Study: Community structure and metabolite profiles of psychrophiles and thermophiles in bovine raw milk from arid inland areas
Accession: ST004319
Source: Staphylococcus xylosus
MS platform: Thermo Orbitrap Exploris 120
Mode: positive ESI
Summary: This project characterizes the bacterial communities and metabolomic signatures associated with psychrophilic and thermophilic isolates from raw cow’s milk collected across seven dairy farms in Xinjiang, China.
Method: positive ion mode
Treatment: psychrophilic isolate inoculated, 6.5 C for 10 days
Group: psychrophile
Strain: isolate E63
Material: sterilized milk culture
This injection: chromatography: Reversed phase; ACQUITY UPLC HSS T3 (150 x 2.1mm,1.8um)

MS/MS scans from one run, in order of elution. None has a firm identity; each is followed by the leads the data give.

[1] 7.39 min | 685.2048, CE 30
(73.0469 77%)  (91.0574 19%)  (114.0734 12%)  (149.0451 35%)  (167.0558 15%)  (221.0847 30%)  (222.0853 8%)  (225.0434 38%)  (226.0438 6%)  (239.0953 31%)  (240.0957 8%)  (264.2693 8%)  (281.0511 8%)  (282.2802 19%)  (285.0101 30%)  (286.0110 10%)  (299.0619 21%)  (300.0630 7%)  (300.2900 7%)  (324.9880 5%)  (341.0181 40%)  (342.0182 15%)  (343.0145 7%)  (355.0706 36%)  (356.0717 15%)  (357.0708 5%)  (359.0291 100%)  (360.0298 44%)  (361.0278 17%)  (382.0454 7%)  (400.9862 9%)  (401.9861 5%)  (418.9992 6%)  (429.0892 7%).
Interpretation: Reads as siloxane background ion. The spectrum may be mixed.

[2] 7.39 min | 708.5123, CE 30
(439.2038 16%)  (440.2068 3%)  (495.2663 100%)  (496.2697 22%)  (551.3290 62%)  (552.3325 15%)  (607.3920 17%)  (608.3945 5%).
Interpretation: Tentative formulas, best first: C44H71NO4P+ (score 0.22, explains 62%).

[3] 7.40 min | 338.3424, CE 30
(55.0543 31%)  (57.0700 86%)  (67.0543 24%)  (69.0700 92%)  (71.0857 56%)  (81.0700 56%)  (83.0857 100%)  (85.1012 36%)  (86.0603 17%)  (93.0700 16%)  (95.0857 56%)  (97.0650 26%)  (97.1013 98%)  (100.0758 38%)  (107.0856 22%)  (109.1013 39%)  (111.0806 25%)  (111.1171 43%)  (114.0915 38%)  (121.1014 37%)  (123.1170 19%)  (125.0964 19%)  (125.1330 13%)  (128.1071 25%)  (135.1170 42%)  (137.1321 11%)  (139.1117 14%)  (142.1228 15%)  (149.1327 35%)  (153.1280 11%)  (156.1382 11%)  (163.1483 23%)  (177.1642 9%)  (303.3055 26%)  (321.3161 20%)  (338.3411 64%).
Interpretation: Likely formula C22H43NO ([M+H]+, ion C22H44NO+).
Peaks:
  55.0543 C4H7+
  57.0700 C4H9+
  67.0543 C5H7+
  69.0700 C5H9+
  71.0857 C5H11+
  81.0700 C6H9+
  83.0857 C6H11+
  85.1012 C6H13+
  86.0603 C4H8NO+
  93.0700 C7H9+
  95.0857 C7H11+
  97.0650 C6H9O+
  97.1013 C7H13+
  100.0758 C5H10NO+
  107.0856 C8H11+
  109.1013 C8H13+
  111.0806 C7H11O+
  111.1171 C8H15+
  114.0915 C6H12NO+
  121.1014 C9H13+
  123.1170 C9H15+
  125.0964 C8H13O+
  125.1330 C9H17+
  128.1071 C7H14NO+
  135.1170 C10H15+
  137.1321 C10H17+
  139.1117 C9H15O+
  142.1228 C8H16NO+
  149.1327 C11H17+
  153.1280 C10H17O+
  156.1382 C9H18NO+
  163.1483 C12H19+
  177.1642 C13H21+
  303.3055 C22H39+
  321.3161 C22H41O+
  338.3411 C22H44NO+ (precursor)

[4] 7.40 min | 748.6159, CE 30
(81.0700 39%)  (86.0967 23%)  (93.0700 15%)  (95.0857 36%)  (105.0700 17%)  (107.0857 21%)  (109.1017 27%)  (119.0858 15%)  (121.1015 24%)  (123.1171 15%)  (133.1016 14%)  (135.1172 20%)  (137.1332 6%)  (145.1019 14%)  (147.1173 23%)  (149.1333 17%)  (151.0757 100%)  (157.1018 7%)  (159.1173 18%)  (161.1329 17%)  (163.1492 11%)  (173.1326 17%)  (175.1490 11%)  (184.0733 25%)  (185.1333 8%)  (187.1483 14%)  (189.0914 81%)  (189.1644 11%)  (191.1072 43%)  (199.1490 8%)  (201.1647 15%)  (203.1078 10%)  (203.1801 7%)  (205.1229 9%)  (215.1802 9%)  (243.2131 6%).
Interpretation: Fragments with one fitting formula: 173.1326 C13H17+, 161.1329 C12H17+, 159.1173 C12H15+, 157.1018 C12H13+, 151.0757 C9H11O2+, 147.1173 C11H15+, 145.1019 C11H13+, 135.1172 C10H15+, 133.1016 C10H13+, 123.1171 C9H15+, 121.1015 C9H13+, 119.0858 C9H11+, 109.1017 C8H13+, 107.0857 C8H11+, 105.0700 C8H9+, 95.0857 C7H11+, 93.0700 C7H9+, 86.0967 C5H12N+, 81.0700 C6H9+. Tentative formulas, best first: C41H87N3O4PS+ (score 0.17, explains 100%).

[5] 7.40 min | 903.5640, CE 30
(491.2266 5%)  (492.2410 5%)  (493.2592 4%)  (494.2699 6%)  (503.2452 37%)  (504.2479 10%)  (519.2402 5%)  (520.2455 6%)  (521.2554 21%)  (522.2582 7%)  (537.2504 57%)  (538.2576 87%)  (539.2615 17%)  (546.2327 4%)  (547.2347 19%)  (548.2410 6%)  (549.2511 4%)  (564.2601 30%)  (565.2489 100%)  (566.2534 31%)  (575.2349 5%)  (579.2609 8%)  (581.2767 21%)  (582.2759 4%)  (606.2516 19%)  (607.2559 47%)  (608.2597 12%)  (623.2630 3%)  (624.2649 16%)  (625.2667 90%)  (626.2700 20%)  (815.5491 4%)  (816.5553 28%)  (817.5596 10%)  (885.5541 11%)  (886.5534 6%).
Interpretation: Ion formula probably C55H75N4O7+.
Peaks:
  494.2699 C33H36NO3+
  503.2452 C32H31N4O2+
  519.2402 C32H31N4O3+
  520.2455 C29H34N3O6+
  537.2504 C32H33N4O4+
  538.2576 C32H34N4O4+•
  547.2347 C33H31N4O4+
  564.2601 C30H36N4O7+•
  579.2609 C34H35N4O5+
  581.2767 C34H37N4O5+
  607.2559 C35H35N4O6+
  625.2667 C35H37N4O7+
  885.5541 C55H73N4O6+

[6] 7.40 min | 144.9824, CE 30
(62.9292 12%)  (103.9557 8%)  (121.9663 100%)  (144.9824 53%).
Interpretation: Reads as inorganic or metal-containing ion.

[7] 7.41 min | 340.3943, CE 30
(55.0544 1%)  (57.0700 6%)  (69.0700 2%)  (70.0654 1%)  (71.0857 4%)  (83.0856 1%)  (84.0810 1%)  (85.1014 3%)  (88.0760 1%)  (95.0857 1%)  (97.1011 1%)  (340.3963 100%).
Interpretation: Composition C23H50N+; not identified further. A better scan would help confirm this.
Peaks:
  55.0544 C4H7+
  57.0700 C4H9+
  69.0700 C5H9+
  71.0857 C5H11+
  83.0856 C6H11+
  85.1014 C6H13+
  97.1011 C7H13+
  340.3963 C23H50N+ (precursor)

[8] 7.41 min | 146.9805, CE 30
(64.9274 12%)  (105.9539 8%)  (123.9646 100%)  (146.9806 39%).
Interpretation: Reads as magnesium adduct ion (MgC2H4N2O2Cl+).

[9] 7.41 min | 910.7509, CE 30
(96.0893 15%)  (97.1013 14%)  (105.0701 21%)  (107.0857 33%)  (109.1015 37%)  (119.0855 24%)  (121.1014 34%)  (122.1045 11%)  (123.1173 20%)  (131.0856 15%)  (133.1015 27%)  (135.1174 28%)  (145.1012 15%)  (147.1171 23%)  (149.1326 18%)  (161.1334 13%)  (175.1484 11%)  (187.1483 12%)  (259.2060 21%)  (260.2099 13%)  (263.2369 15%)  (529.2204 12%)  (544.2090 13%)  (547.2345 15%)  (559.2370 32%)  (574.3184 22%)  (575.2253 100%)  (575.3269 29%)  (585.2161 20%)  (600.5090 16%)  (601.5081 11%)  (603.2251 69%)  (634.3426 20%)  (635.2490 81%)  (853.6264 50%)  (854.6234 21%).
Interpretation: Composition C57H100NO7+; not identified further. Some main peaks are unassigned, so the spectrum may be mixed.

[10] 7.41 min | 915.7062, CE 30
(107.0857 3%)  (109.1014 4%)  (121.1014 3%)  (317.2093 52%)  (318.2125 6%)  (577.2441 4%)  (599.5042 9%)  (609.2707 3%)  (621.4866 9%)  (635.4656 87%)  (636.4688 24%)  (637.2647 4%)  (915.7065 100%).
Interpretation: Ion formula probably C57H96NaO7+.
Peaks:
  109.1014 C8H13+
  317.2093 C18H30NaO3+
  599.5042 C39H67O4+
  621.4866 C39H66NaO4+
  635.4656 C39H64NaO5+
  915.7065 C57H96NaO7+ (precursor)

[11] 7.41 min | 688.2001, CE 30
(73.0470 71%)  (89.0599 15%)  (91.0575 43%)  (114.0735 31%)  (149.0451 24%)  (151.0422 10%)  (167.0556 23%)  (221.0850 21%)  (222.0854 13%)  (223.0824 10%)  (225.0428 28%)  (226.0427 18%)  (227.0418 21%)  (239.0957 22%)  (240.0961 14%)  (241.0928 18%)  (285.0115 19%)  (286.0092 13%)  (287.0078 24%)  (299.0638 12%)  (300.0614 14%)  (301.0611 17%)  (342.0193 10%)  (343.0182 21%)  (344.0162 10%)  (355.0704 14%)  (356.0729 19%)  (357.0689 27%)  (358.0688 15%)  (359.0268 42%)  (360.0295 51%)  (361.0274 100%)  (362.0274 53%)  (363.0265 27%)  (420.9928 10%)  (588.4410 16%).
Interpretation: Fragments with one fitting formula: 149.0451 C5H9O5+, 89.0599 C4H9O2+. The spectrum may be mixed.

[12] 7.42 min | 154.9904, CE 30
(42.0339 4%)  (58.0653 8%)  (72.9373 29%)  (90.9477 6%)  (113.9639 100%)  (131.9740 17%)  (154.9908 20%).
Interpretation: Reads as inorganic or metal-containing ion.

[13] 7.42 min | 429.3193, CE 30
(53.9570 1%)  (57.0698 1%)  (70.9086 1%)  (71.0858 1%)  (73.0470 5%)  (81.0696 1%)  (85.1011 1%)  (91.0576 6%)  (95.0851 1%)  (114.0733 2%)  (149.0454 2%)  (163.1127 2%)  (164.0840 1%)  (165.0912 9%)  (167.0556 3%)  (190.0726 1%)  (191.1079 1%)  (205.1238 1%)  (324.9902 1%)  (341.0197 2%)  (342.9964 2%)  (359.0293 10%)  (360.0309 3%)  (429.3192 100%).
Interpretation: Reads as siloxane background ion.

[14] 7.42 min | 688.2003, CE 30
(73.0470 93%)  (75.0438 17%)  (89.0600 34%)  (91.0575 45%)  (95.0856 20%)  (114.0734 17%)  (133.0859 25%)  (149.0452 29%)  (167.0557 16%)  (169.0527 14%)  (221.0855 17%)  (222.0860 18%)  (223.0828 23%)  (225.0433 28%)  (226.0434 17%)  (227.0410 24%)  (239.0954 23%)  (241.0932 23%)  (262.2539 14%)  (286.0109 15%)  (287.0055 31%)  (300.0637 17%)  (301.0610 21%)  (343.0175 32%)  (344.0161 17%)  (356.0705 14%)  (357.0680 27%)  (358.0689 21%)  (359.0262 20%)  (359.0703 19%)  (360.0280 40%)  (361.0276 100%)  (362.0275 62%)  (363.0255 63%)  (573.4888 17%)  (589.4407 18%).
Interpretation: Fragments with one fitting formula: 133.0859 C6H13O3+, 95.0856 C7H11+, 89.0600 C4H9O2+, 75.0438 C3H7O2+. The spectrum may be mixed.

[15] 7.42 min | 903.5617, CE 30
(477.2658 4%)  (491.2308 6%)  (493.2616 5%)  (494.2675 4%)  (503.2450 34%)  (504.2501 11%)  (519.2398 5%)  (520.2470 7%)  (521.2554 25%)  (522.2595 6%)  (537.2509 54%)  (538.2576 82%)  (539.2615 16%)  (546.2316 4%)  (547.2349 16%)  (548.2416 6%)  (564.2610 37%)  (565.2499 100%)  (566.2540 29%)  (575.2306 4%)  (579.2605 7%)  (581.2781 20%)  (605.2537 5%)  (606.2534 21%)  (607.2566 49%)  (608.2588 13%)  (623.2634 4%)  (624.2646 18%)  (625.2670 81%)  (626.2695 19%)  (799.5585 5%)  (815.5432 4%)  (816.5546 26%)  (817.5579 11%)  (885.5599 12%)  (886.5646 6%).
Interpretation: Ion formula probably C55H75N4O7+. Likely class: Tetrapyrroles and derivatives.
Peaks:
  477.2658 C31H33N4O+
  493.2616 C31H33N4O2+
  537.2509 C32H33N4O4+
  538.2576 C32H34N4O4+•
  547.2349 C33H31N4O4+
  548.2416 C30H34N3O7+
  575.2306 C34H31N4O5+
  579.2605 C34H35N4O5+
  605.2537 C38H37O7+
  607.2566 C35H35N4O6+
  625.2670 C35H37N4O7+

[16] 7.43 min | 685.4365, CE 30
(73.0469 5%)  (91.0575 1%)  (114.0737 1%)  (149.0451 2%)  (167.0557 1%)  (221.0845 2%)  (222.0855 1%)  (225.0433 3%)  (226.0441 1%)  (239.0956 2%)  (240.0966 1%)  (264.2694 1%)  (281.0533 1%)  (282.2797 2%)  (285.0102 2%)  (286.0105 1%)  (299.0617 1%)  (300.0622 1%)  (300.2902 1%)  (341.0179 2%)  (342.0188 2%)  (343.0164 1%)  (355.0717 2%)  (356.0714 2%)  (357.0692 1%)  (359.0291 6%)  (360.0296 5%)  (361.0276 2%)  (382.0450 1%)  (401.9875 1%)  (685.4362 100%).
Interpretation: Reads as siloxane background ion. The spectrum may be mixed.
